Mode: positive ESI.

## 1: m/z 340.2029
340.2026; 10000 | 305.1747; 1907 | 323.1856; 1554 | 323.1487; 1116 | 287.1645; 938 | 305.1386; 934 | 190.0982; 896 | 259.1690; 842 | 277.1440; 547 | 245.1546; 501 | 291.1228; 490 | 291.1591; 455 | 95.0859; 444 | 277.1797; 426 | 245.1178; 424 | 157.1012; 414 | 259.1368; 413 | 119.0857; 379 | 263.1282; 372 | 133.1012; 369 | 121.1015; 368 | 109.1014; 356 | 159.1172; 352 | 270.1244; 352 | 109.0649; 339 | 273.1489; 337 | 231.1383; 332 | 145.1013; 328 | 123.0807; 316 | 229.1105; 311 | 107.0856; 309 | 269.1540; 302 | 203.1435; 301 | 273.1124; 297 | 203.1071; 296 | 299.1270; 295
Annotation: Small ions: 159.1172 C12H15+, 157.1012 C12H13+, 145.1013 C11H13+, 133.1012 C10H13+, 123.0807 C8H11O+, 121.1015 C9H13+, 119.0857 C9H11+, 109.1014 C8H13+, 109.0649 C7H9O+, 107.0856 C8H11+, 95.0859 C7H11+. RT 449 s.

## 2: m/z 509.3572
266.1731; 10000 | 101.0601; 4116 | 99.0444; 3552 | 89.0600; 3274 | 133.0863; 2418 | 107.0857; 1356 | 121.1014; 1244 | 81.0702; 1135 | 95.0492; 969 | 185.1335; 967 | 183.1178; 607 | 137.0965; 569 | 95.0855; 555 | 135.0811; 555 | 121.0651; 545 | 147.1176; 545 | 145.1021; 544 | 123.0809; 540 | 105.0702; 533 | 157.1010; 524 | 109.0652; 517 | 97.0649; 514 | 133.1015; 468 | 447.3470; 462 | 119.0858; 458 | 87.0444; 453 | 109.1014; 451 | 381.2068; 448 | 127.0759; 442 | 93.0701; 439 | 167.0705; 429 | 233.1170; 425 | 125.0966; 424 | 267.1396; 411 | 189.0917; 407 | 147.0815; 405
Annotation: Small ions: 147.1176 C11H15+, 145.1021 C11H13+, 137.0965 C9H13O+, 135.0811 C9H11O+, 133.0863 C6H13O3+, 123.0809 C8H11O+, 121.1014 C9H13+, 121.0651 C8H9O+, 109.0652 C7H9O+, 107.0857 C8H11+, 105.0702 C8H9+, 101.0601 C5H9O2+, 99.0444 C5H7O2+, 97.0649 C6H9O+, 95.0855 C7H11+, 95.0492 C6H7O+, 89.0600 C4H9O2+, 81.0702 C6H9+. RT 443 s.

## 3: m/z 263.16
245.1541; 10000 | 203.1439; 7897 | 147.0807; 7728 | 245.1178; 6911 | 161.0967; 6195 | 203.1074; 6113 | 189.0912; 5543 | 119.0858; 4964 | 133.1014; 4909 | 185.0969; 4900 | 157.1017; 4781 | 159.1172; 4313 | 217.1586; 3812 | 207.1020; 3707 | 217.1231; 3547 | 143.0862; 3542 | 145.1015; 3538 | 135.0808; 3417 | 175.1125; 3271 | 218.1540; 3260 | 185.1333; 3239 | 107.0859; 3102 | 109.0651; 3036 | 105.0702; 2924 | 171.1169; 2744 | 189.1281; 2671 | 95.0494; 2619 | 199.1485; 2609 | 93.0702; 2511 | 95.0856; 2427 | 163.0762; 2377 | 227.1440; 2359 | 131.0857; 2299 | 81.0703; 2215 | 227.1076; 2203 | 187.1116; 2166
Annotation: Small ions: 159.1172 C12H15+, 157.1017 C12H13+, 143.0862 C11H11+, 95.0856 C7H11+, 81.0703 C6H9+. RT 454 s.

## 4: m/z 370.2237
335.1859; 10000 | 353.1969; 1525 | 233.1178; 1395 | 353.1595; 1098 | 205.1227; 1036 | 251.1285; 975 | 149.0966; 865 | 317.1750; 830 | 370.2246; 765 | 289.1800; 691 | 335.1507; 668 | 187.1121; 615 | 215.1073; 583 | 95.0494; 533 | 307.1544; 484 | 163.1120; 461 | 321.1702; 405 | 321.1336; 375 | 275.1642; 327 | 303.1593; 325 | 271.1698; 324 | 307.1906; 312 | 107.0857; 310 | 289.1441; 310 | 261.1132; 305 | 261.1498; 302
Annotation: Small ions: 149.0966 C10H13O+, 95.0494 C6H7O+. RT 445 s.

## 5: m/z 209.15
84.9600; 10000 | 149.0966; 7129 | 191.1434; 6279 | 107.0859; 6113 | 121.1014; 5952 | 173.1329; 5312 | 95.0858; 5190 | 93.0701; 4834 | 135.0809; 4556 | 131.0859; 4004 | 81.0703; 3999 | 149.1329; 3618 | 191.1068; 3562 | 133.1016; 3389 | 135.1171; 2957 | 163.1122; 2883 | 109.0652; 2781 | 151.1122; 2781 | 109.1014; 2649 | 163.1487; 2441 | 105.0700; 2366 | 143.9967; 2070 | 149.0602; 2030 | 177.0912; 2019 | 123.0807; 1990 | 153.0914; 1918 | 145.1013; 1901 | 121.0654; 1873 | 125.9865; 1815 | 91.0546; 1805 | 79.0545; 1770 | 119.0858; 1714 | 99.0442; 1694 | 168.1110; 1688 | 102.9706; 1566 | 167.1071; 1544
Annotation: Unknown. RT 442 s.

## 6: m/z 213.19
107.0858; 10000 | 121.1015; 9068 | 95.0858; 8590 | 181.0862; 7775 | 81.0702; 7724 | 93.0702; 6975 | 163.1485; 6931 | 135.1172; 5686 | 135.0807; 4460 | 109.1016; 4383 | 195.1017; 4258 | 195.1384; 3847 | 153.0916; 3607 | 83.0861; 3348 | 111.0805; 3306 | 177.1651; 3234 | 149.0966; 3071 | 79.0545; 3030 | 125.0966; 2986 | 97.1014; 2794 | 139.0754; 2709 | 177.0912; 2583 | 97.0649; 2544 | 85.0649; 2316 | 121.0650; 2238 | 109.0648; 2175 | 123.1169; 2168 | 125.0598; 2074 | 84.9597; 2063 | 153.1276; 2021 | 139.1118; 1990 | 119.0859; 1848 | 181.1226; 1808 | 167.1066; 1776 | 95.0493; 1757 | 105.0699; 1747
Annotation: No annotation. RT 454 s.

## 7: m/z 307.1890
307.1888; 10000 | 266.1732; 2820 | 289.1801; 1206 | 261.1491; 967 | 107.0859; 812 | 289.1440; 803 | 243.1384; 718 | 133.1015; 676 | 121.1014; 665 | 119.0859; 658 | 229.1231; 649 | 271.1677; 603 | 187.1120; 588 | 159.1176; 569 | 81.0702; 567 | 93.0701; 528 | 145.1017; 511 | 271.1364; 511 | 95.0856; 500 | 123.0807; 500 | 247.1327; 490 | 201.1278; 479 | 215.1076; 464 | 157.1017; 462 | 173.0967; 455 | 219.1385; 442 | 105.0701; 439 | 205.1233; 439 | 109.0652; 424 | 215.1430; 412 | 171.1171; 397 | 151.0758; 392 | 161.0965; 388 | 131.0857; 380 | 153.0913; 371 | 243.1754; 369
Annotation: Small ions: 171.1171 C13H15+, 157.1017 C12H13+, 145.1017 C11H13+, 133.1015 C10H13+, 131.0857 C10H11+, 123.0807 C8H11O+, 121.1014 C9H13+, 119.0859 C9H11+, 109.0652 C7H9O+, 107.0859 C8H11+, 105.0701 C8H9+, 95.0856 C7H11+, 93.0701 C7H9+, 81.0702 C6H9+. RT 442 s.

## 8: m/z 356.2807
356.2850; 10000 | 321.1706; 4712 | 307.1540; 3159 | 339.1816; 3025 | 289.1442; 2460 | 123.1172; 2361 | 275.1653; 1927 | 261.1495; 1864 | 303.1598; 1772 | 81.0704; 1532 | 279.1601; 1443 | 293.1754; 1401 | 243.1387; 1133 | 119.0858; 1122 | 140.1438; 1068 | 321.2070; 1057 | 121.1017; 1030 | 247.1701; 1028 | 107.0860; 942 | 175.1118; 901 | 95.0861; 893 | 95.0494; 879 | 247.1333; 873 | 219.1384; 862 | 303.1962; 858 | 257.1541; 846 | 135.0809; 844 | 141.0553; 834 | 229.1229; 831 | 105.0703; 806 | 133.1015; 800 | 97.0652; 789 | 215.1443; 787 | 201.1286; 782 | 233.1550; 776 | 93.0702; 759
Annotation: Small ions: 141.0553 C7H9O3+, 140.1438 C9H18N+, 135.0809 C9H11O+, 133.1015 C10H13+, 123.1172 C9H15+, 121.1017 C9H13+, 119.0858 C9H11+, 107.0860 C8H11+, 105.0703 C8H9+, 97.0652 C6H9O+, 95.0861 C7H11+, 95.0494 C6H7O+, 93.0702 C7H9+, 81.0704 C6H9+. RT 457 s.

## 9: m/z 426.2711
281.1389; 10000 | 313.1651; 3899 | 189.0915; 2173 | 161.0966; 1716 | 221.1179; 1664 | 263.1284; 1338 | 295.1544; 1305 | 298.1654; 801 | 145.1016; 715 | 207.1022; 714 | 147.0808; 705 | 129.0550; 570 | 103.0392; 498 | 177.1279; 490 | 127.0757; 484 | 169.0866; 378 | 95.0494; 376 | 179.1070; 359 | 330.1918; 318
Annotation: Small ions: 145.1016 C11H13+, 129.0550 C6H9O3+. RT 458 s.

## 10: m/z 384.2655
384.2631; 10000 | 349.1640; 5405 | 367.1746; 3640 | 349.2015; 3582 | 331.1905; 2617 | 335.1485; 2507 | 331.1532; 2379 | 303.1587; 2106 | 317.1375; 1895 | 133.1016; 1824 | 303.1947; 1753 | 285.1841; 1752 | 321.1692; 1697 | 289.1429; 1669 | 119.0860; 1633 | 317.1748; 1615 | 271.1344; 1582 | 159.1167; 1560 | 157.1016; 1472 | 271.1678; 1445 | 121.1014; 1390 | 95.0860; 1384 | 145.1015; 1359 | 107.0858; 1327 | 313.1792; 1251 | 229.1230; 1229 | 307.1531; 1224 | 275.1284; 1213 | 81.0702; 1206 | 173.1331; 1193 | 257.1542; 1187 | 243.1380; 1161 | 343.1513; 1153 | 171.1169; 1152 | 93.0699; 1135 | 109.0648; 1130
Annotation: Small ions: 173.1331 C13H17+, 171.1169 C13H15+, 159.1167 C12H15+, 157.1016 C12H13+, 145.1015 C11H13+, 133.1016 C10H13+, 121.1014 C9H13+, 119.0860 C9H11+, 109.0648 C7H9O+, 107.0858 C8H11+, 95.0860 C7H11+, 93.0699 C7H9+, 81.0702 C6H9+. RT 458 s.

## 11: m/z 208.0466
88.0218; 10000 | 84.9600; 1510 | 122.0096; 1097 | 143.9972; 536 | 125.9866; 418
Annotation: Unknown. RT 450 s.

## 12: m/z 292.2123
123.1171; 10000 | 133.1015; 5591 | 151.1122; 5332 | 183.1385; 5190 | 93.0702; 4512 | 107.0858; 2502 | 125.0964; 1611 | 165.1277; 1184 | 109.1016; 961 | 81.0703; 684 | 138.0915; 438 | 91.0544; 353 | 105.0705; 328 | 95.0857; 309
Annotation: Small ions: 81.0703 C6H9+. RT 443 s.

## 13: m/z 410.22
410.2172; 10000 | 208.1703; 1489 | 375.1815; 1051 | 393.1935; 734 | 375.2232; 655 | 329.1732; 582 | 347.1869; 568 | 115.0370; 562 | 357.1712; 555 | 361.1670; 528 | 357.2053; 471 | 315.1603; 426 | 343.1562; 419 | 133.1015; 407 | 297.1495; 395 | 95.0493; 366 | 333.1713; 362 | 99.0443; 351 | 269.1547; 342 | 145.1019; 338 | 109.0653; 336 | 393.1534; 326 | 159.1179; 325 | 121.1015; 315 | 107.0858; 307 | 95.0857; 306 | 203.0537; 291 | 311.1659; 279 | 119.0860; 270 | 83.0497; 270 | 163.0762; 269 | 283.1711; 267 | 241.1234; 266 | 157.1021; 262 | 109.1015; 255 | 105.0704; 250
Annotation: Small ions: 157.1021 C12H13+, 145.1019 C11H13+, 133.1015 C10H13+, 121.1015 C9H13+, 119.0860 C9H11+, 109.1015 C8H13+, 109.0653 C7H9O+, 107.0858 C8H11+, 105.0704 C8H9+, 99.0443 C5H7O2+, 95.0857 C7H11+, 95.0493 C6H7O+, 83.0497 C5H7O+. RT 452 s.

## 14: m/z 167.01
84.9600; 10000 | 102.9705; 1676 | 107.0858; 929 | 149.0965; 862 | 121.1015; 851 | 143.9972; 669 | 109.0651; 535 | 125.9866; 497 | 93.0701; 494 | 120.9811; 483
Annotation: Likely calcium adduct ion: CaC3H8N2O2Na+. Confidence 0.86. RT 453 s.

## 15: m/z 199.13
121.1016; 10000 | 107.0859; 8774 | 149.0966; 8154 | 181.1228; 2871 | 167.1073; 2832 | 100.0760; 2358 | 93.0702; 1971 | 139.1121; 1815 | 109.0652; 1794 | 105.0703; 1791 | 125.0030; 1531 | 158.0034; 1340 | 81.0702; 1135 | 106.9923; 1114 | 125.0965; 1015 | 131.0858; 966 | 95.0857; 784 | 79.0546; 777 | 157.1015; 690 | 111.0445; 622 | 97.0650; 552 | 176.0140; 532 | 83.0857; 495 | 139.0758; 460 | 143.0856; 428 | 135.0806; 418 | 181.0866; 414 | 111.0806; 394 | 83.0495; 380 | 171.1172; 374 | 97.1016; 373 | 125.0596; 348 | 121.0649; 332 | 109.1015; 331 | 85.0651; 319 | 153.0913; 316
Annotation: Small ions: 125.0965 C8H13O+. RT 455 s.

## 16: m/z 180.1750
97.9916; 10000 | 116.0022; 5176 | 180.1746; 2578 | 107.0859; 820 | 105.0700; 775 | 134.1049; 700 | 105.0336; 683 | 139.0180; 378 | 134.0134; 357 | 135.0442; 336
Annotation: Small ions: 107.0859 C8H11+. RT 443 s.

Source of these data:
Source given for the study: environmental samples
Acquired on: Q Exactive
Preparation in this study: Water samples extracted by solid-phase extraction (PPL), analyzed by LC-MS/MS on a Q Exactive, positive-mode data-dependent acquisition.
Extract: solid-phase extraction (PPL)
Material: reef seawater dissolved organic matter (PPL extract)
Setting: coral reef, Moorea
Project: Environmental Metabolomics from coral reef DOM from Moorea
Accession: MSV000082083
